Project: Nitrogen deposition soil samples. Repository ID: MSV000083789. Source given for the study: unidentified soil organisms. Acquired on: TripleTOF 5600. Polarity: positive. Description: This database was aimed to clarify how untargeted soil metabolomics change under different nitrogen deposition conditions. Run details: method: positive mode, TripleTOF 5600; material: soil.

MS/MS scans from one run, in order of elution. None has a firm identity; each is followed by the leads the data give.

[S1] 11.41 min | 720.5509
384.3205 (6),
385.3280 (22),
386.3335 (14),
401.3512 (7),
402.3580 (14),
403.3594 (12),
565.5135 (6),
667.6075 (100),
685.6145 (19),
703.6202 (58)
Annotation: Tentative composition C39H79NO8P+. Some main peaks are unassigned, so the spectrum may be mixed.

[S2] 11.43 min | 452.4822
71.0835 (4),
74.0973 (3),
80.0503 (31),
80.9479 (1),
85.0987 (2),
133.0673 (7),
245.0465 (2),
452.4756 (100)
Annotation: Ranked ion formulas (unconfirmed): C30H62NO+ 0.64. The first would be C30H61NO as [M+H]+. Low-mass fragments fit 80.0503 C5H6N+, 74.0973 C4H12N+.

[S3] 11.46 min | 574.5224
80.0524 (1),
100.1125 (6) C6H14N+,
177.1127 (2),
253.2464 (2),
269.2488 (2) C17H33O2+,
282.2825 (3) C18H36NO+,
283.2625 (4) C18H35O2+,
529.3689 (6),
539.5107 (4),
574.5141 (100) C35H69NNaO3+ (precursor)
Annotation: The ion is C35H69NNaO3+. Another ion of the same compound would help confirm this.

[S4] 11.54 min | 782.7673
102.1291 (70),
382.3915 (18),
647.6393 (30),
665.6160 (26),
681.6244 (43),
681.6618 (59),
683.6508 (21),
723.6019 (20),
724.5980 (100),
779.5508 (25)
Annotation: Low-mass fragments fit 102.1291 C6H16N+.

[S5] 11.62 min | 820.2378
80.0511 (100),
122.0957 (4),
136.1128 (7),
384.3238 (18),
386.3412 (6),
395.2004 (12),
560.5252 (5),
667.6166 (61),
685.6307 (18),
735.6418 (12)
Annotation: Low-mass fragments fit 136.1128 C9H14N+, 80.0511 C5H6N+.

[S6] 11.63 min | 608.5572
286.2750 (10) C17H36NO2+,
287.2738 (18) C21H35+,
304.3010 (77) C21H38N+,
352.3268 (7),
382.3318 (13) C23H44NO3+,
563.4592 (15),
572.5327 (30),
572.5648 (12),
590.5054 (8),
590.5513 (100) C38H72NO3+ loss of H2O
Annotation: Probably Cer 38:2;O3, C38H73NO4, as [M+H]+.

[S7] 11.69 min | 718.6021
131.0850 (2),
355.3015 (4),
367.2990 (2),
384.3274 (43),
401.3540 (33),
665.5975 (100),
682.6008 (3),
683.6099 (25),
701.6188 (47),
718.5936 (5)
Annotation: Tentative composition C42H81NNaO6+. Another ion of the same compound would help confirm this.

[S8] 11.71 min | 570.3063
89.0592 (27),
107.0500 (60) C7H7O+,
133.0638 (60) C9H9O+,
145.0673 (30),
147.0812 (28) C10H11O+,
163.0763 (63) C10H11O2+,
181.0837 (52),
343.1526 (64) C20H23O5+,
552.5403 (100),
553.2689 (32)
Annotation: Tentative composition C32H44NO8+. Another ion of the same compound would help confirm this.

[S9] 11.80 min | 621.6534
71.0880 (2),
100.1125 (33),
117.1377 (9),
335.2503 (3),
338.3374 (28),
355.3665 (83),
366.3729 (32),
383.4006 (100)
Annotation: Low-mass fragments fit 117.1377 C6H17N2+, 100.1125 C6H14N+.

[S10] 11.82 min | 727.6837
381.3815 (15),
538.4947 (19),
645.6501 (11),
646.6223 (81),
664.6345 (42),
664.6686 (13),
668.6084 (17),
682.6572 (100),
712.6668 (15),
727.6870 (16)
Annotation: Precursor loses C3H9N to 668.6084.

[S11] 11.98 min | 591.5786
292.2363 (22),
304.2638 (36) C20H34NO+,
308.2931 (50) C20H38NO+,
308.3065 (41),
309.3340 (32),
310.3125 (100) C20H40NO+,
325.3188 (23) C20H41N2O+,
336.3319 (19),
388.3515 (64),
574.3043 (19)
Annotation: Tentative composition C38H75N2O2+. A better scan would help confirm this.
Chance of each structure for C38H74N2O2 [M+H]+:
- N-[2-[[(Z)-octadec-9-enoyl]amino]ethyl]octadecanamide, CCCCCCCCC=CCCCCCCCC(=O)NCCNC(=O)CCCCCCCCCCCCCCCCC (34%)
- something else (66%)

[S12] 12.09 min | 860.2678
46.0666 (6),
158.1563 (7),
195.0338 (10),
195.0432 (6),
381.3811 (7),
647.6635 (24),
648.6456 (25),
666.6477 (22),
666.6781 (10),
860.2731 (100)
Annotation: Low-mass fragments fit 46.0666 C2H8N+.

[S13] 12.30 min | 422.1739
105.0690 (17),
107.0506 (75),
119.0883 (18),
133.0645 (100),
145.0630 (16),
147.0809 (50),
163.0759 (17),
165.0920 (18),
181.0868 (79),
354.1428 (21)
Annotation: Ranked ion formulas (unconfirmed): C20H28N3O5S+ 0.11.

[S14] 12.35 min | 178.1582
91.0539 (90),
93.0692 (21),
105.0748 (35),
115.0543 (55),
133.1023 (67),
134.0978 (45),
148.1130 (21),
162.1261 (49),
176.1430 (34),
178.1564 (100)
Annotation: Low-mass fragments fit 148.1130 C10H14N+, 133.1023 C10H13+.

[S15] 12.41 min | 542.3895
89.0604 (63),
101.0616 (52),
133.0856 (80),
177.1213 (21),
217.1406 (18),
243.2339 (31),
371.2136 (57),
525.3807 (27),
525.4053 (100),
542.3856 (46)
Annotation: Tentative composition C26H56NO10+. This spectrum alone may not be enough to confirm it.
